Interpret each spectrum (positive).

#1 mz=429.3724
[149.0227,24] [149.0956,4][C10H13O+]
[163.1103,4][C11H15O+] [165.0901,30][C10H13O2+]
[177.0905,2][C11H13O2+] [191.1060,4][C12H15O2+]
[205.1211,3][C13H17O2+] [391.2878,4]
[411.3618,3][C29H47O+ loss of H2O] [429.3723,100][precursor]
Interpretation: The ion is C29H49O2+. A better scan would help confirm this. Confidence 0.95. Retention time: 7.2 min.
Possible structures (probability): Cc1c(C)c2c(c(C)c1O)C=CC(C)(CCCC(C)CCCC(C)CCCC(C)C)O2 as [M+H]+: 0.11; Tocopherylquinone, CC1=C(C)C(=O)C(CCC(C)(O)CCCC(C)CCCC(C)CCCC(C)C)=C(C)C1=O as [M+H-H2O]+: 0.08; Cc1c(C)c2c(c(C)c1O)CCC(C)(CCCC(C)CCCC(C)CCCC(C)(C)O)O2 as [M+H-H2O]+: 0.04; 13-hydroxy-alpha-tocopherol, Cc1c(C)c2c(c(C)c1O)CCC(C)(CCCC(C)CCCC(C)CCCC(C)CO)O2 as [M+H-H2O]+: 0.03; not listed: 0.74

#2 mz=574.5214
[252.2687,3][C17H34N+] [264.2686,31][C18H34N+]
[282.2769,4][C18H36NO+] [504.5128,4]
[516.5145,3] [517.4600,8][C32H62NaO3+ loss of C3H7N]
[534.5256,36] [562.5411,8]
[572.6808,3] [574.5167,100][precursor]
Interpretation: Tentatively the lipid Cer 35:1;O2 (C35H69NO3, [M+Na]+). Confidence 0.51. Retention time: 7.2 min.

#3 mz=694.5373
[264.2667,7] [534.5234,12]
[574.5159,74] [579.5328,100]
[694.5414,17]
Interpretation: The ion is C37H77NO8P+. Retention time: 7.2 min.

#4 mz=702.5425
[264.2678,44][C18H34N+] [265.2721,49]
[283.2816,6] [313.2728,10][C19H37O3+]
[339.2890,41][C21H39O3+] [364.2606,18]
[390.2772,6][C20H41NO4P+] [535.5269,31]
[561.5223,14][C37H69O3+ loss of C2H8NO4P] [702.5417,100][precursor]
Interpretation: The ion is C39H77NO7P+. Likely class: Glycerophospholipids. Confidence 0.94. Retention time: 7.2 min.

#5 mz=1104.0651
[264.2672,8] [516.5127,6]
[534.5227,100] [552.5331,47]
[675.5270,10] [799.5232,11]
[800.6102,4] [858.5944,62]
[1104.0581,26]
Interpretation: Ion formula probably C70H139N2O6+. Some main peaks are unassigned, so the spectrum may be mixed. Retention time: 7.2 min.

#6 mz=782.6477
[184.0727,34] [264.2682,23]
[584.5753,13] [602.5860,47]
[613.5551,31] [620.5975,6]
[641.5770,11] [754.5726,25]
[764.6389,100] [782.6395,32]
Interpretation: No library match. Formula: undetermined. Losses from the precursor: H2O to 764.6389, C6H12O6 to 602.5860. Retention time: 7.5 min.

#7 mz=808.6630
[184.0721,30] [262.2519,13][C18H32N+]
[264.2675,11][C18H34N+] [387.2876,25][C25H39O3+]
[392.2914,10] [610.5911,11][C42H76NO+ loss of C6H14O7]
[628.6001,45][C42H78NO2+ loss of C6H12O6] [778.5726,61]
[790.6533,100][C48H88NO7+ loss of H2O] [808.6576,48][precursor]
Interpretation: Tentatively the lipid HexCer 42:3;O2 (C48H89NO8, [M+H]+). Confidence 0.57. Retention time: 7.6 min.

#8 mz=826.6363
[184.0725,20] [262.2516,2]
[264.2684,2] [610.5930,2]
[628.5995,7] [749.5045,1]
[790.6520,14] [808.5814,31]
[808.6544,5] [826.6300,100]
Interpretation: Ion formula probably C47H89NO8P+. A better scan would help confirm this. Retention time: 7.6 min.

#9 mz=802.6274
[184.0732,15][C5H15NO4P+] [622.6132,6][C40H80NO3+ loss of C5H9O5P]
[640.6243,13][C40H82NO4+ loss of C5H7O4P] [759.5305,1]
[800.0668,1] [802.6336,100][precursor]
Interpretation: Ion C45H89NO8P+, likely [M+H]+ of C45H88NO8P; structure open. Confidence 0.81. Retention time: 7.7 min.

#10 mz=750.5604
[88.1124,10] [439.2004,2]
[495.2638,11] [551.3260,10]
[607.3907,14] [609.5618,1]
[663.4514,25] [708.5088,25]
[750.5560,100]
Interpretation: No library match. Formula: undetermined. Losses from the precursor: C3H6 to 708.5088. Small ions: 88.1124 C5H14N+. Retention time: 7.7 min.

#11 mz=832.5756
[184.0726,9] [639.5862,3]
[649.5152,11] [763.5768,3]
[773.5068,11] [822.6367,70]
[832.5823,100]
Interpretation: Ion formula probably C46H84NNaO8P+. A better scan would help confirm this. Retention time: 7.7 min.

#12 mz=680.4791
[495.2658,17][C30H40O4P+ loss of C12H27N] [551.3288,20][C34H48O4P+ loss of C8H19N]
[607.3916,28][C38H56O4P+ loss of C4H11N] [663.4546,100][C42H64O4P+ loss of NH3]
[680.4803,9][precursor]
Interpretation: [M+NH4]+ of C42H63O4P, probably Tris(2,4-di-tert-butylphenyl)phosphate, CC(C)(C)c1ccc(OP(=O)(Oc2ccc(C(C)(C)C)cc2C(C)(C)C)Oc2ccc(C(C)(C)C)cc2C(C)(C)C)c(C(C)(C)C)c1. Confidence 0.73. Retention time: 7.7 min.
Possible structures for C42H63O4P [M+NH4]+ (probability): Tris(2,4-di-tert-butylphenyl)phosphate, CC(C)(C)c1ccc(OP(=O)(Oc2ccc(C(C)(C)C)cc2C(C)(C)C)Oc2ccc(C(C)(C)C)cc2C(C)(C)C)c(C(C)(C)C)c1: 0.73; tris(3,5-ditert-butylphenyl) phosphate, CC(C)(C)c1cc(OP(=O)(Oc2cc(C(C)(C)C)cc(C(C)(C)C)c2)Oc2cc(C(C)(C)C)cc(C(C)(C)C)c2)cc(C(C)(C)C)c1: 0.04; not listed: 0.23

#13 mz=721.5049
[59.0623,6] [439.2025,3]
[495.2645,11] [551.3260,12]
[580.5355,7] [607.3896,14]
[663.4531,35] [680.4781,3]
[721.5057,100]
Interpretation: Ion formula probably C38H74O10P+. A better scan would help confirm this. Retention time: 7.7 min.

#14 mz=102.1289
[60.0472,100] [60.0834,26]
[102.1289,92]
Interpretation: Ion formula probably C6H16N+. Retention time: 7.8 min.

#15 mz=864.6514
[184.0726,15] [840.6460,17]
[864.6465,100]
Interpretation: Ion formula probably C50H91NO8P+. Retention time: 7.8 min.

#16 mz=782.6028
[184.0721,24][C5H15NO4P+] [591.5695,34][C39H75O3+ loss of C6H10NO4P]
[641.5852,100][C43H77O3+ loss of C2H8NO4P] [732.5880,26][C41H83NO7P+ loss of C4H2]
Interpretation: Ion formula probably C45H85NO7P+. A better scan would help confirm this. Confidence 0.63. Retention time: 7.9 min.

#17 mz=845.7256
[184.0724,25] [787.6044,17]
[787.6647,100][C46H91O9+ loss of C2H6N2] [819.6729,37]
[845.7164,16][precursor]
Interpretation: Tentatively the lipid HexCer 42:1;O3 (C48H93NO9, [M+NH4]+). A better scan would help confirm this. Confidence 0.63. Retention time: 7.9 min.

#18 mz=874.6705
[184.0721,21][C5H15NO4P+] [787.6687,8][C50H92O4P+ loss of C2HNO3]
[812.5726,2] [813.6826,47]
[816.6436,28] [871.6378,7]
[871.7432,5] [874.6652,100][precursor]
Interpretation: Ion formula probably C52H93NO7P+. Confidence 0.79. Retention time: 7.9 min.

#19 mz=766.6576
[184.0719,2] [252.2686,1][C17H34N+]
[264.2676,17][C18H34N+] [282.2780,1][C18H36NO+]
[586.5905,6][C40H76NO+ loss of C6H12O6] [588.6049,2][C40H78NO+ loss of C6H10O6]
[604.6009,3][C40H78NO2+ loss of C6H10O5] [607.5629,9][C39H75O4+ loss of C7H13NO3]
[748.6118,13] [766.6526,100][precursor]
Interpretation: Ion C46H88NO7+, likely [M+H-H2O]+ of C46H89NO8; structure open. Confidence 0.79. Retention time: 8.0 min.

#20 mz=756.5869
[184.0724,17][C5H15NO4P+] [337.2727,35][C21H37O3+]
[420.3234,17][C22H47NO4P+] [460.2802,3][C23H43NO6P+]
[615.5703,10][C41H75O3+ loss of C2H8NO4P] [744.6252,65]
[756.5854,100][precursor]
Interpretation: The ion is C43H83NO7P+. Confidence 0.99. Retention time: 8.0 min.

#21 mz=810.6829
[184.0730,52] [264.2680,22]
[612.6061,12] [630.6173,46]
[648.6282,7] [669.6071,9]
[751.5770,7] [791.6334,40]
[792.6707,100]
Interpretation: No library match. Formula: undetermined. Losses from the precursor: H2O to 792.6707, C6H12O6 to 630.6173. Retention time: 8.0 min.

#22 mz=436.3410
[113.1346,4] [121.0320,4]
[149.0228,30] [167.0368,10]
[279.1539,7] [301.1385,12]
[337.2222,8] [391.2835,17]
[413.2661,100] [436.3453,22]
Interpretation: The ion is C26H46NO4+. A better scan would help confirm this. Some main peaks are unassigned, so the spectrum may be mixed. Retention time: 8.0 min.

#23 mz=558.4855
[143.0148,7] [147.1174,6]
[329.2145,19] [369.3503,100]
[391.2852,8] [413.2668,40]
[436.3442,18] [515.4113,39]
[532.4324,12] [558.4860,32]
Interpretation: Ion formula probably C36H64NO3+. A better scan would help confirm this. Retention time: 8.0 min.

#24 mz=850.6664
[184.0726,33][C5H15NO4P+] [816.6450,7]
[824.6531,89][C48H91NO7P+ loss of C2H2] [850.6669,100][precursor]
Interpretation: Ion C50H93NO7P+, likely [M+H]+ of C50H92NO7P; structure open. Confidence 0.72. Retention time: 8.0 min.

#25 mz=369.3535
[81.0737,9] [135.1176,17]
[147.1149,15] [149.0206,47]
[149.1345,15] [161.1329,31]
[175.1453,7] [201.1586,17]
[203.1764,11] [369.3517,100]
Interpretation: The ion is C27H45+. A better scan would help confirm this. Retention time: 8.1 min.

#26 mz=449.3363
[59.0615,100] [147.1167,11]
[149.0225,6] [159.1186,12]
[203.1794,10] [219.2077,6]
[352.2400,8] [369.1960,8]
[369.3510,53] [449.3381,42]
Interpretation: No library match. Formula: undetermined. Small ions: 147.1167 C11H15+, 59.0615 C2H7N2+. Retention time: 8.1 min.

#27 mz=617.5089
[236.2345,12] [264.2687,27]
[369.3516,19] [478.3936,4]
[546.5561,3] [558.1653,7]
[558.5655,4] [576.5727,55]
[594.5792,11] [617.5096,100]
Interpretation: Ion formula probably C37H70NaO5+. Retention time: 8.1 min.

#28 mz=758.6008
[184.0731,77][C5H15NO4P+] [339.2903,11][C21H39O3+]
[603.5327,12][C39H71O4+ loss of C4H14NO3P] [617.5864,100][C41H77O3+ loss of C2H8NO4P]
[671.5605,5] [688.1969,4]
[688.5847,8]
Interpretation: Ion formula probably C43H85NO7P+. Confidence 0.83. Retention time: 8.1 min.

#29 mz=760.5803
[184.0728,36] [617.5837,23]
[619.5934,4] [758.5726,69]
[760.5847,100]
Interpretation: The ion is C42H83NO8P+. Retention time: 8.1 min.

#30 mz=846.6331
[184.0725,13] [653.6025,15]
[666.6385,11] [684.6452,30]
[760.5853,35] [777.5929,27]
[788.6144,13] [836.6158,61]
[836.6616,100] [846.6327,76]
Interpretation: Ion formula probably C48H90NNaO7P+. A better scan would help confirm this. Retention time: 8.1 min.

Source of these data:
Species: Mus musculus
Study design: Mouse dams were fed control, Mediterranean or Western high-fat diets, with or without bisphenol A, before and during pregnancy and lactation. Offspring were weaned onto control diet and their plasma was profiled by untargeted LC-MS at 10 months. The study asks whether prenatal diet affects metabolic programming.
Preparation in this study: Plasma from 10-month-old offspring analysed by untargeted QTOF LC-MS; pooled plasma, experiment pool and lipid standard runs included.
Time: 10 months
Treatment: maternal Western high-fat diet, no BPA
Material: plasma
Dataset: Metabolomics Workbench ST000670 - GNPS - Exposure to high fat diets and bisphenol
